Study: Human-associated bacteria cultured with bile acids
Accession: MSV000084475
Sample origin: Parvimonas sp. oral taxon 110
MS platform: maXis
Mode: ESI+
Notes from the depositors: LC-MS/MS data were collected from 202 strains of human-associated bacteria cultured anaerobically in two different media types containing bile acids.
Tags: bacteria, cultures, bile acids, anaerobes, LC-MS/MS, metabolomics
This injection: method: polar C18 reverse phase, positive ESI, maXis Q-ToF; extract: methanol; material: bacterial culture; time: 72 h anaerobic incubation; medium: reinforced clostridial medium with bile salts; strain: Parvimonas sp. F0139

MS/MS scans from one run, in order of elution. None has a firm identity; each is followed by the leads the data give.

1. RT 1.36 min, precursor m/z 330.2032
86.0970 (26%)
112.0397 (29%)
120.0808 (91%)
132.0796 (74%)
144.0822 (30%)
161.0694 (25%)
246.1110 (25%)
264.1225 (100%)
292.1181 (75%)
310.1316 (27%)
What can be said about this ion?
Tentative composition C15H28N3O5+. May be an in-source fragment.

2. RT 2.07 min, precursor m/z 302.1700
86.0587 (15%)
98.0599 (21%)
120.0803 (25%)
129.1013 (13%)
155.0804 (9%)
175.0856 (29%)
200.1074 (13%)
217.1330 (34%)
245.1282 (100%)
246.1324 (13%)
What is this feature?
Fragments with one fitting formula: 120.0803 C8H10N+. Often a marker: 120.0803 (phenylalanine immonium); isomers are possible.

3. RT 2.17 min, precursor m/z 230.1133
84.0451 (8%) "C4H6NO+ (C5H10N2O3 lost)"
84.0808 (9%) "C5H10N+ (C4H6N2O4 lost)"
84.9575 (4%)
86.0963 (45%) "C5H12N+ (C4H4N2O4 lost)"
110.0055 (4%)
110.0708 (11%) "C5H8N3+ (C4H8O4 lost)"
116.0706 (100%) "C5H10NO2+ (C4H6N2O2 lost)"
117.0743 (5%)
124.0771 (5%)
129.1036 (5%)
Which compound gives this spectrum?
C9H16N3O4+; most likely C9H15N3O4 as [M+H]+. No structure assigned. Class: Carboxylic acids and derivatives. (p = 0.80)

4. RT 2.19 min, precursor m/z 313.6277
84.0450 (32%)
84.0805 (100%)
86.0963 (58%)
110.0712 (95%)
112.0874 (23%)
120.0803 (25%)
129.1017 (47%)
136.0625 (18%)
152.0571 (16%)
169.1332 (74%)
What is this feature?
Fragments with one fitting formula: 86.0963 C5H12N+, 84.0805 C5H10N+, 84.0450 C4H6NO+. Often a marker: 86.0963 (leucine or isoleucine immonium), 84.0805 (lysine or pipecolate immonium), 84.0450 (glutamate or glutamine fragment); isomers are possible.

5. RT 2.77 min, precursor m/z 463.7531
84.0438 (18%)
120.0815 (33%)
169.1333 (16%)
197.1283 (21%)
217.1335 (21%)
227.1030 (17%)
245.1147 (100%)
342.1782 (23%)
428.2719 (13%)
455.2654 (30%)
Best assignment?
Fragments with one fitting formula: 120.0815 C8H10N+, 84.0438 C4H6NO+. Often a marker: 120.0815 (phenylalanine immonium), 84.0438 (glutamate or glutamine fragment); isomers are possible.

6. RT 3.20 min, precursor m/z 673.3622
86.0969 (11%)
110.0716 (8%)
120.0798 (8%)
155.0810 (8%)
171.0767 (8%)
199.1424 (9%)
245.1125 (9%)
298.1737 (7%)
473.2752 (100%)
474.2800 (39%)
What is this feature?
Fragments with one fitting formula: 120.0798 C8H10N+, 86.0969 C5H12N+. Tentative formulas, best first: C41H50N2NaO5+ (score 0.18, explains 100%).

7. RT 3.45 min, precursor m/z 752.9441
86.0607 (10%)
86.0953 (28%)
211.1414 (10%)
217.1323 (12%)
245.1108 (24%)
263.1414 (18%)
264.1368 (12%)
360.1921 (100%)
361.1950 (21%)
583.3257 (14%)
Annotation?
Fragments with one fitting formula: 86.0607 C4H8NO+.

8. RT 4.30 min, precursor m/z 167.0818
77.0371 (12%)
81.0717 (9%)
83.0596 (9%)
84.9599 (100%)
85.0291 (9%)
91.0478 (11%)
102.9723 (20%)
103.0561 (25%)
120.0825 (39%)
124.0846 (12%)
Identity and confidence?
Fragments with one fitting formula: 85.0291 C4H5O2+, 83.0596 C4H7N2+.
